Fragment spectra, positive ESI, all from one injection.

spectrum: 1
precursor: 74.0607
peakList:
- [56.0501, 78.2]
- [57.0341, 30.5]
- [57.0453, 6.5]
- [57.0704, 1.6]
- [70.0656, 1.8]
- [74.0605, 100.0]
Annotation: Best ion formula, uncertain: C3H8NO+. Confidence 0.89. Retention 3694 s.
Candidates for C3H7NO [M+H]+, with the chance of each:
  2-aminoprop-2-en-1-ol, C=C(N)CO (15%)
  N-Methylacetamide, CNC(C)=O (11%)
  Propanamide, CCC(N)=O (9%)
  3-aminoprop-2-en-1-ol, NC=CCO (8%)
  Aminoacetone, CC(=O)CN (7%)
  none of these (50%)
Annotated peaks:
  74.0605 C3H8NO+ precursor
  57.0341 C3H5O+
  56.0501 C3H6N+

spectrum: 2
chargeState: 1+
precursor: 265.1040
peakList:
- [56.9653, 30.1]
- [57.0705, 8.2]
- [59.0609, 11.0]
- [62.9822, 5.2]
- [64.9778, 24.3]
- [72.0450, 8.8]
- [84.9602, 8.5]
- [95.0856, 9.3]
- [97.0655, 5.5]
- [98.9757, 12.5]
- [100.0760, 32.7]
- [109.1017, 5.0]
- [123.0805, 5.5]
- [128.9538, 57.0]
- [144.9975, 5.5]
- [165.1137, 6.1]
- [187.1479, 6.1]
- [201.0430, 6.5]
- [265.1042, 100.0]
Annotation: By mass alone: 165.1137 C8H13N4+, 123.0805 C8H11O+, 100.0760 C5H10NO+, 95.0856 C7H11+. Formula: undetermined. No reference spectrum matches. Retention 3695 s.

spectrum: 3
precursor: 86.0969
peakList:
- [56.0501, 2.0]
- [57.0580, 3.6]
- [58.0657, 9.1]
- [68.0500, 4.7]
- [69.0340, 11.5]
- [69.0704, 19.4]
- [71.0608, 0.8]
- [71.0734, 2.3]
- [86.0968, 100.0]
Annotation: Mass differences fit NH3 to 69.0704, C2H4 to 58.0657. Formula: undetermined. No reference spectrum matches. Retention 3696 s.

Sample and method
Mass spectrometer: Q Exactive Plus
Run type: blank
Title: acute stage Chagas disease carnitine treatment, large intestine (negative mode)
Tags: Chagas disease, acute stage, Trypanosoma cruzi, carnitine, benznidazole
